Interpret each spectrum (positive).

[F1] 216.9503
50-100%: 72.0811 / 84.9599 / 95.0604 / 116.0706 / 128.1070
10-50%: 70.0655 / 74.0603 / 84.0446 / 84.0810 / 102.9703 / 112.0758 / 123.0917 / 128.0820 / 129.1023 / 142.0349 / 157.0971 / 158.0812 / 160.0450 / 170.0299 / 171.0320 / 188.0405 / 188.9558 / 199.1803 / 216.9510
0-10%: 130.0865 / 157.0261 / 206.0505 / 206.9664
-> Likely inorganic or metal-containing ion. A better scan would help confirm this. Confidence 0.78. Observed at 0.2 min.

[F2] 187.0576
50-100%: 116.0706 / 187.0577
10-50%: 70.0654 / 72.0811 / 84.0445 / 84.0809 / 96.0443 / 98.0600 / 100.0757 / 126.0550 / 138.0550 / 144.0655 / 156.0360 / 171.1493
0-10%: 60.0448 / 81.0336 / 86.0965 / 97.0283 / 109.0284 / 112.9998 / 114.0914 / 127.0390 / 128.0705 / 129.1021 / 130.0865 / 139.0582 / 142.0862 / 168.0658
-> Fragments with one fitting formula: 96.0443 C5H6NO+, 84.0445 C4H6NO+. Formula: undetermined. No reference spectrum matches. Observed at 0.3 min.

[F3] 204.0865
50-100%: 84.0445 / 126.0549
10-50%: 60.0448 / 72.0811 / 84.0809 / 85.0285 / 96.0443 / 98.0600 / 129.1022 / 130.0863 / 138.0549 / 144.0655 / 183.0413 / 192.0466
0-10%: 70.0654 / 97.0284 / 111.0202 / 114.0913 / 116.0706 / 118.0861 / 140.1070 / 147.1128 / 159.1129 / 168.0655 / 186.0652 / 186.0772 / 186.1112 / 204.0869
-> Tentatively N-acetylglucosamine, CC(=O)NC1C(O)OC(CO)C(O)C1O or a related isomer (C8H15NO6, [M+H-H2O]+). Likely class: Organooxygen compounds. Confidence 0.59. Observed at 0.3 min.
Peaks: 60.0448 C2H6NO+ | 70.0654 C4H8N+ | 72.0811 C4H10N+ | 84.0445 C4H6NO+ | 84.0809 C5H10N+ | 85.0285 C4H5O2+ | 96.0443 C5H6NO+ | 97.0284 C5H5O2+ | 98.0600 C5H8NO+ | 114.0913 C6H12NO+ (loss of C2H2O4) | 116.0706 C5H10NO2+ (loss of C3H4O3) | 118.0861 C5H12NO2+ (loss of C3H2O3) | 126.0549 C6H8NO2+ (loss of C2H6O3) | 130.0863 C6H12NO2+ (loss of C2H2O3) | 138.0549 C7H8NO2+ (loss of CH6O3) | 144.0655 C6H10NO3+ (loss of C2H4O2) | 168.0655 C8H10NO3+ (loss of 2 H2O) | 204.0869 C8H14NO5+ (precursor)
Structure candidates, most likely first: N-acetylglucosamine, CC(=O)NC1C(O)OC(CO)C(O)C1O as [M+H-H2O]+ 0.36 | CC1=NC2C(O1)OC(CO)C(O)C2O as [M+H]+ 0.07 | N-Acetyl-D-Mannosamine, CC(=O)NC(C=O)C(O)C(O)C(O)CO as [M+H-H2O]+ 0.05 | not listed 0.52

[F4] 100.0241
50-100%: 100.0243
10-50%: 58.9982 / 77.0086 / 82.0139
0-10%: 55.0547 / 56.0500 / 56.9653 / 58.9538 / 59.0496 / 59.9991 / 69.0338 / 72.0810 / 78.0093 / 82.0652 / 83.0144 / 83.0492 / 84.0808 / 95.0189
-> Probably not a sample metabolite as such: magnesium adduct ion, MgC2H6NO2+. Confidence 0.58. Observed at 0.2 min.

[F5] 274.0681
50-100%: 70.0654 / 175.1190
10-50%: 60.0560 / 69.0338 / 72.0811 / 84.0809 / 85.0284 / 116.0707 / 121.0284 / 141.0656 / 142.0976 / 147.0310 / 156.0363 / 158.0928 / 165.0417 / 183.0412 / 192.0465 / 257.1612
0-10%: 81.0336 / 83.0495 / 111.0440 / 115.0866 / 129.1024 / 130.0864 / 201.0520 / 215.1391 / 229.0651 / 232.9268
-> Fragments with one fitting formula: 141.0656 C6H9N2O2+, 130.0864 C6H12NO2+, 116.0707 C5H10NO2+, 115.0866 C5H11N2O+, 111.0440 C6H7O2+, 85.0284 C4H5O2+, 84.0809 C5H10N+, 83.0495 C5H7O+, 81.0336 C5H5O+, 72.0811 C4H10N+, 70.0654 C4H8N+, 69.0338 C4H5O+. Formula: undetermined. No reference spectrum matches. Observed at 0.3 min.

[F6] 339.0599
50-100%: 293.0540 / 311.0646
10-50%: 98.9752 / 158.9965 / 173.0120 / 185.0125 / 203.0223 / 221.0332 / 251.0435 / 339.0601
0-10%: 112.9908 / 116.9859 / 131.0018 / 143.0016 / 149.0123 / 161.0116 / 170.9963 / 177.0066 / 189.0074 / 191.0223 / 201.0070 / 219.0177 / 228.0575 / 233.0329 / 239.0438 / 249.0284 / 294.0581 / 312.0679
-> Likely metal adduct ion. Confidence 0.72. Observed at 0.3 min.

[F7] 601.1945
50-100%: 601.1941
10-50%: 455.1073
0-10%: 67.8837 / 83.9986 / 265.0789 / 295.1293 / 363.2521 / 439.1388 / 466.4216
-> Ion formula C21H38NaO18+; adduct and structure open. Another ion of the same compound would help confirm this. Observed at 0.3 min.

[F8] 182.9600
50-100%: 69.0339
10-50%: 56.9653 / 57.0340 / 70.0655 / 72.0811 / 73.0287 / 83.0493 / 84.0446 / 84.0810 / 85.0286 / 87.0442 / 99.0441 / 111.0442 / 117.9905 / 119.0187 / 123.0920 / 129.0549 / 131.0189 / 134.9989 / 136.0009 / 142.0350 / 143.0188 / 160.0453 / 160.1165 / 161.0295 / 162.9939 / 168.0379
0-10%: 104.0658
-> Formula: undetermined. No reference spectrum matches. Observed at 0.2 min.

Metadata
Sample origin: Rattus norvegicus
Acquired on: Q Exactive
Preparation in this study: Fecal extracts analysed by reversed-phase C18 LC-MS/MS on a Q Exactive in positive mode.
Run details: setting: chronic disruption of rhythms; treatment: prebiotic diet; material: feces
Title: ONR Primary - Rat - fecal
